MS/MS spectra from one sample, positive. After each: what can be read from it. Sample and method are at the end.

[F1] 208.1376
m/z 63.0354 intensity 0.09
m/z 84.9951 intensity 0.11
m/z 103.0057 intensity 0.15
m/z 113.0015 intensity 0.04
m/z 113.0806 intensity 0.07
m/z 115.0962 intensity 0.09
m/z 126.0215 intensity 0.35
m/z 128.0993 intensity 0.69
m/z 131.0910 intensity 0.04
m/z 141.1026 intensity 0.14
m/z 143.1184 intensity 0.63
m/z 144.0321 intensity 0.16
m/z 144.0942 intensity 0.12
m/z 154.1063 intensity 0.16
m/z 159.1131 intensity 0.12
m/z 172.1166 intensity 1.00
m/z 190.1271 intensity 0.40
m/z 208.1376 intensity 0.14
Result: Losses from the precursor: H2O to 190.1271, 2 H2O to 172.1166, 3 H2O to 154.1063. RT = 159 s CE 40.

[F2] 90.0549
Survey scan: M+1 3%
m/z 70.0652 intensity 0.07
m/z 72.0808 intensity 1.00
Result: The ion is C3H8NO2+. Some main peaks are unassigned, so the spectrum may be mixed. RT = 161 s CE 40.

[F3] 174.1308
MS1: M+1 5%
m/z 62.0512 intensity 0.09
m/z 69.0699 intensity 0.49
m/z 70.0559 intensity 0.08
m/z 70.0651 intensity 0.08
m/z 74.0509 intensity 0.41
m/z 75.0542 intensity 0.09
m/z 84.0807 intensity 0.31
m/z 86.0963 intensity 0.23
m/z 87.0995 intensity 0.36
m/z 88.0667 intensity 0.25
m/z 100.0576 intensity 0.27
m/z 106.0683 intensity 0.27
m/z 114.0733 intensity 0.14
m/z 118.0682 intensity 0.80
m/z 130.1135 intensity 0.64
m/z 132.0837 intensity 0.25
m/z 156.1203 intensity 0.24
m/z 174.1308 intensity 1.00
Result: Ion formula probably C9H20NS+. This spectrum alone may not be enough to confirm it. RT = 161 s CE 40.

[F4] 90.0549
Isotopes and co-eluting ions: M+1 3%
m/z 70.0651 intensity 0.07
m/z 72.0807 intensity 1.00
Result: The ion is C3H8NO2+. Some main peaks are unassigned, so the spectrum may be mixed. RT = 173 s CE 40.

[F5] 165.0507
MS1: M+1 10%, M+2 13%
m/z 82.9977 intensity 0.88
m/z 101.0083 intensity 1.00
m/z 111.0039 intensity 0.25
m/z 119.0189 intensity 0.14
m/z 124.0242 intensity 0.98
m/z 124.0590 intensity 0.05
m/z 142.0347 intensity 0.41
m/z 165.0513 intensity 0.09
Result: Likely magnesium adduct ion: MgC6H9N2O2+. RT = 176 s CE 40.

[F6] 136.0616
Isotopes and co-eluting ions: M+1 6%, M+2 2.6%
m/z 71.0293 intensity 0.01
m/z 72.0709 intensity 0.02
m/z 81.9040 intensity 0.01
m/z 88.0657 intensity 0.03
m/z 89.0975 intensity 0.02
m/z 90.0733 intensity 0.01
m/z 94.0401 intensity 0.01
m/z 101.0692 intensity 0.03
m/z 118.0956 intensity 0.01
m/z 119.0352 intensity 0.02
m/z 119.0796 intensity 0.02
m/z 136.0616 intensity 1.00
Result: The ion is C5H6N5+. RT = 178 s CE 40.

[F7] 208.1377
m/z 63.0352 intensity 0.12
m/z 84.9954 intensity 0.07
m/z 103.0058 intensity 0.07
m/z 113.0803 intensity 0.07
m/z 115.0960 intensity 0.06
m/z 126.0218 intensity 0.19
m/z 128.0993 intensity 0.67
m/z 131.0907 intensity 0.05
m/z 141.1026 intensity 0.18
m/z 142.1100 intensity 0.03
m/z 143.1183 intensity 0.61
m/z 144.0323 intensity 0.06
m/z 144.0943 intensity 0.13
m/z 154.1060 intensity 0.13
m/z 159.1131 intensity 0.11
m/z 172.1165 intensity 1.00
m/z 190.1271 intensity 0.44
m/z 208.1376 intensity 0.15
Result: Losses from the precursor: H2O to 190.1271, 2 H2O to 172.1165, 3 H2O to 154.1060. RT = 209 s CE 40.

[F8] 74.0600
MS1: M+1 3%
m/z 56.0498 intensity 0.26 ion C3H6N+
m/z 56.2865 intensity 0.02
m/z 57.0338 intensity 0.84 ion C3H5O+
m/z 59.0368 intensity 0.03
m/z 70.8801 intensity 0.02
m/z 74.0600 intensity 1.00 ion C3H8NO+ (precursor)
Result: C3H8NO+; most likely C3H7NO as [M+H]+. No structure assigned. RT = 241 s CE 40.
Candidates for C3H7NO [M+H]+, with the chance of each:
37% Propanamide, CCC(N)=O
20% Aminoacetone, CC(=O)CN
43% not listed

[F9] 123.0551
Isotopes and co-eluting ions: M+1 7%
m/z 62.7659 intensity 0.01
m/z 73.1485 intensity 0.01
m/z 74.5397 intensity 0.01
m/z 74.8229 intensity 0.01
m/z 80.0492 intensity 0.10 ion C5H6N+
m/z 106.0283 intensity 0.02 ion C6H4NO+
m/z 123.0552 intensity 1.00 ion C6H7N2O+ (precursor)
Result: Likely Nicotinamide, NC(=O)c1cccnc1 or a close isomer (C6H6N2O, [M+H]+). Likely class: Pyridines and derivatives. RT = 253 s CE 40.
Candidates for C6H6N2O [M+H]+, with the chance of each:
45% Nicotinamide, NC(=O)c1cccnc1
55% not listed

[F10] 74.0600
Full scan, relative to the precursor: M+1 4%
m/z 56.0498 intensity 0.42 ion C3H6N+
m/z 57.0338 intensity 0.87 ion C3H5O+
m/z 64.1006 intensity 0.03
m/z 74.0600 intensity 1.00 ion C3H8NO+ (precursor)
Result: C3H8NO+; most likely C3H7NO as [M+H]+. No structure assigned. RT = 253 s CE 40.
Candidates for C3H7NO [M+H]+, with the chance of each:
37% Propanamide, CCC(N)=O
20% Aminoacetone, CC(=O)CN
43% not listed

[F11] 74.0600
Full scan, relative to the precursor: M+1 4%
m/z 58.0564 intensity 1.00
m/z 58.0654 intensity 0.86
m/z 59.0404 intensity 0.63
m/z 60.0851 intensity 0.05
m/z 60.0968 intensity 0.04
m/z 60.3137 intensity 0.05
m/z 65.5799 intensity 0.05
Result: The ion is C3H8NO+. Some main peaks are unassigned, so the spectrum may be mixed. RT = 253 s CE 40.

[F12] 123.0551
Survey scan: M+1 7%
m/z 78.0338 intensity 0.02 ion C5H4N+
m/z 80.0494 intensity 0.10 ion C5H6N+
m/z 96.0440 intensity 0.01 ion C5H6NO+
m/z 96.1173 intensity 0.01
m/z 106.0286 intensity 0.02 ion C6H4NO+
m/z 123.0551 intensity 1.00 ion C6H7N2O+ (precursor)
Result: Likely Nicotinamide, NC(=O)c1cccnc1 or a close isomer (C6H6N2O, [M+H]+). Likely class: Pyridines and derivatives. RT = 265 s CE 40.
Candidates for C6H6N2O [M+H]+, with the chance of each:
45% Nicotinamide, NC(=O)c1cccnc1
55% not listed

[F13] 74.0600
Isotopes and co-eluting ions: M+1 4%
m/z 50.4893 intensity 0.02
m/z 56.0498 intensity 0.37 ion C3H6N+
m/z 56.8708 intensity 0.02
m/z 57.0338 intensity 0.81 ion C3H5O+
m/z 57.0701 intensity 0.04
m/z 57.1176 intensity 0.02
m/z 70.4456 intensity 0.02
m/z 74.0600 intensity 1.00 ion C3H8NO+ (precursor)
Result: C3H8NO+; most likely C3H7NO as [M+H]+. No structure assigned. RT = 265 s CE 40.
Candidates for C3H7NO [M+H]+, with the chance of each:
37% Propanamide, CCC(N)=O
20% Aminoacetone, CC(=O)CN
43% not listed

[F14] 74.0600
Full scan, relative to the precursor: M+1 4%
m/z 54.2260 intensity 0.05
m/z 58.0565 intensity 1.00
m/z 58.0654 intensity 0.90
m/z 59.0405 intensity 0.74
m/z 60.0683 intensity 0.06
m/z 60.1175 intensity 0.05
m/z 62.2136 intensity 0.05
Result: The ion is C3H8NO+. Some main peaks are unassigned, so the spectrum may be mixed. RT = 265 s CE 40.

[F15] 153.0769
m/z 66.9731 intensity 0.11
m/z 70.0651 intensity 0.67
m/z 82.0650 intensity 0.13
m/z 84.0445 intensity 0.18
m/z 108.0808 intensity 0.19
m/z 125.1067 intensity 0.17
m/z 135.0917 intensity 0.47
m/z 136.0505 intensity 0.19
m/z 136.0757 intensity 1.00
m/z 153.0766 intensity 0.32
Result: By mass alone: 136.0757 C8H10NO+, 108.0808 C7H10N+, 84.0445 C4H6NO+, 82.0650 C5H8N+, 70.0651 C4H8N+. Commonly read as 136.0757 (tyrosine immonium), 84.0445 (glutamate or glutamine fragment), 70.0651 (proline immonium), though other structures fit. The spectrum may be mixed. RT = 267 s CE 40.

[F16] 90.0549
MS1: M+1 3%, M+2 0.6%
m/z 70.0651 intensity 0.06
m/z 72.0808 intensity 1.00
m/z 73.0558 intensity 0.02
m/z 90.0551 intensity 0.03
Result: Ion formula probably C3H8NO2+. Some main peaks are unassigned, so the spectrum may be mixed. RT = 268 s CE 40.

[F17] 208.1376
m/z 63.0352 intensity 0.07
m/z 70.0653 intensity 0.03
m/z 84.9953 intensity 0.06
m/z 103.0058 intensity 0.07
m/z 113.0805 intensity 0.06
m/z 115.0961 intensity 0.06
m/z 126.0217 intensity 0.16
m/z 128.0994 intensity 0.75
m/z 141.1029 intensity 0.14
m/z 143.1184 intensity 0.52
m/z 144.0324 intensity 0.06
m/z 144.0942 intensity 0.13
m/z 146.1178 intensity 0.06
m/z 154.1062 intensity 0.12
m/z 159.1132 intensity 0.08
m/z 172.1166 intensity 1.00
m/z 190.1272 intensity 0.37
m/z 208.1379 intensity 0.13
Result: Losses from the precursor: H2O to 190.1272, 2 H2O to 172.1166, 3 H2O to 154.1062. By mass alone: 146.1178 C7H16NO2+. RT = 308 s CE 40.

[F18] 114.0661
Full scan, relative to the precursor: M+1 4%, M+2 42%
m/z 62.0239 intensity 0.02
m/z 71.0290 intensity 0.01
m/z 73.0118 intensity 0.01
m/z 83.9384 intensity 0.01
m/z 86.0712 intensity 0.16 ion C3H8N3+
m/z 114.0661 intensity 1.00 ion C4H8N3O+ (precursor)
Result: C4H8N3O+; most likely C4H7N3O as [M+H]+. No structure assigned. RT = 315 s CE 40.
Candidates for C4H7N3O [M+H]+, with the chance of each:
11% Creatinine, CN1CC(=O)NC1=N
89% not listed

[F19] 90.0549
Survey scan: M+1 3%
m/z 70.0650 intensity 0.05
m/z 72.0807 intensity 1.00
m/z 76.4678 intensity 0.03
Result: The ion is C3H8NO2+. Some main peaks are unassigned, so the spectrum may be mixed. RT = 342 s CE 40.

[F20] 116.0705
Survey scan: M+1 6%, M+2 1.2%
m/z 70.0652 intensity 1.00 ion C4H8N+
m/z 116.0706 intensity 0.31 ion C5H10NO2+ (precursor)
Result: C5H10NO2+; most likely C5H9NO2 as [M+H]+. No structure assigned. Likely class: Carboxylic acids and derivatives. This scan alone may not settle the call. RT = 352 s CE 40.
Candidates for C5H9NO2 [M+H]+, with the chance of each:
31% Proline, O=C(O)C1CCCN1
3% Allylglycine, C=CCC(N)C(=O)O
66% not listed

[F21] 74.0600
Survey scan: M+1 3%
m/z 56.0498 intensity 0.99 ion C3H6N+
m/z 57.0337 intensity 0.84 ion C3H5O+
m/z 57.0700 intensity 0.05
m/z 66.7516 intensity 0.03
m/z 74.0600 intensity 1.00 ion C3H8NO+ (precursor)
Result: C3H8NO+; most likely C3H7NO as [M+H]+. No structure assigned. RT = 376 s CE 40.
Candidates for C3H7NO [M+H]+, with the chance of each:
32% Aminoacetone, CC(=O)CN
68% not listed

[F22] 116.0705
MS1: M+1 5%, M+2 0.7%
m/z 70.0651 intensity 1.00 ion C4H8N+
m/z 116.0705 intensity 0.28 ion C5H10NO2+ (precursor)
Result: The ion is C5H10NO2+. Likely class: Carboxylic acids and derivatives. This scan alone may not settle the call. RT = 388 s CE 40.
Candidates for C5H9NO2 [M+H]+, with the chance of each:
31% Proline, O=C(O)C1CCCN1
3% Allylglycine, C=CCC(N)C(=O)O
66% not listed

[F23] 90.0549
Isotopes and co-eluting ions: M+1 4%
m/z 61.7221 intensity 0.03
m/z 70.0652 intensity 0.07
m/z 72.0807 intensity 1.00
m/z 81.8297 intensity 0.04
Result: The ion is C3H8NO2+. Some main peaks are unassigned, so the spectrum may be mixed. RT = 389 s CE 40.

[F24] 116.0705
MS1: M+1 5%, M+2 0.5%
m/z 70.0652 intensity 1.00 ion C4H8N+
m/z 116.0705 intensity 0.28 ion C5H10NO2+ (precursor)
Result: C5H10NO2+; most likely C5H9NO2 as [M+H]+. No structure assigned. This scan alone may not settle the call. RT = 399 s CE 40.

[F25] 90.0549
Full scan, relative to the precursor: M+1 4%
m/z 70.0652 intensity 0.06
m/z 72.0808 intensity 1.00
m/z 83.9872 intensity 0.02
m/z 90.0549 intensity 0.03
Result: Ion formula probably C3H8NO2+. Some main peaks are unassigned, so the spectrum may be mixed. RT = 401 s CE 40.

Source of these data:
Organism: Mus musculus
Acquired on: Thermo Q Exactive Orbitrap
Study design: Mouse embryonic stem cell derived eye organoids were analysed by LC-MS/MS without isotopic labeling to document the natural abundance of isotopic carbons in metabolites. Three biologically independent samples were collected with no treatment.
Material: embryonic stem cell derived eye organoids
Strain: Rx-GFP knock-in EB5 embryonic stem cell line
Treatment: none (no isotopic labeling)
Genotype: wild type
Extract: 80% methanol
Study: Natural abundance of isotopic metabolite detection in mouse eye orgnaoids.
Accession: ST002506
